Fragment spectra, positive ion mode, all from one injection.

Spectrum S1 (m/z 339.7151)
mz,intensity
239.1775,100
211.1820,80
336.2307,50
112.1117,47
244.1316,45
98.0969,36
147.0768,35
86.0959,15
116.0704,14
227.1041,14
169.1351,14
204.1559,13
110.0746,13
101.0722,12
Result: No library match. No confident formula. Fragments with one fitting formula: 112.1117 C7H14N+, 98.0969 C6H12N+, 86.0959 C5H12N+. Eluted at 2.7 min.

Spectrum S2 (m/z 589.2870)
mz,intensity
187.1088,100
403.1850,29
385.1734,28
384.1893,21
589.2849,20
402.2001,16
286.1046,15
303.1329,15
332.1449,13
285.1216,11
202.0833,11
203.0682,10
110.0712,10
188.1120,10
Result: Fragments: 384.1893 C16H26N5O6+, 332.1449 C13H22N3O7+, 286.1046 C11H16N3O6+, 187.1088 C8H15N2O3+. Ion C24H41N6O11+, likely [M+H]+ of C24H40N6O11; structure open. Eluted at 0.8 min.

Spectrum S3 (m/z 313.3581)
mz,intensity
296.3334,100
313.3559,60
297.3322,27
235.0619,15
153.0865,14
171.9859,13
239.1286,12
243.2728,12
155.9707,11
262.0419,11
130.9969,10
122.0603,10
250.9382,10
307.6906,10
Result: Tentative composition C20H45N2+. Eluted at 4.0 min.

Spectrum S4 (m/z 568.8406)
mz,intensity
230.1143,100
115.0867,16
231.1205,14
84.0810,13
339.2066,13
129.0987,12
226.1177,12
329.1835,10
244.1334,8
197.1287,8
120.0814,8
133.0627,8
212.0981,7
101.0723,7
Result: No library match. No confident formula. Fragments with one fitting formula: 120.0814 C8H10N+, 115.0867 C5H11N2O+, 84.0810 C5H10N+. Eluted at 11.2 min.

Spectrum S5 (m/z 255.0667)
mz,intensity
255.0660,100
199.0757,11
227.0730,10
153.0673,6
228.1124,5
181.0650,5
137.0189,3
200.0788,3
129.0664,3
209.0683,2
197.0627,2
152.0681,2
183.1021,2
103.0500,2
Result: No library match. No confident formula. Precursor loses C2H2O3 to 181.0650. Eluted at 2.9 min.

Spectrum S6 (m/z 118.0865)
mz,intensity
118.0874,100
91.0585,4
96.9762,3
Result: Tentative composition C5H12NO2+. This scan alone may not settle the call. Eluted at 3.2 min.

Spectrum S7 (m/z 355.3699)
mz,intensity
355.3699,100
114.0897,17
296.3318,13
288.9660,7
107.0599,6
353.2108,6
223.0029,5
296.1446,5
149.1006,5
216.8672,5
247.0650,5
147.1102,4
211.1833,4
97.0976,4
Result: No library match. No confident formula. Fragments with one fitting formula: 107.0599 C6H7N2+. Eluted at 5.0 min.

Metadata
Sample origin: Escherichia coli
Mass spectrometer: maXis 4G
Study design: Bacterial isolates cultured from American Gut bloom samples on a plate were analysed by direct injection of untreated culture supernatant. The design is a survey of isolates with solvent and plate blanks, without a treatment comparison.
Preparation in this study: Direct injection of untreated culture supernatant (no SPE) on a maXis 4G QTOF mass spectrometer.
Setting: American Gut bloom isolates
Material: culture supernatant
Extract: untreated, no SPE
Method: direct injection, maXis 4G
Study: AMG Bloom Attack untreated supernatant
Repository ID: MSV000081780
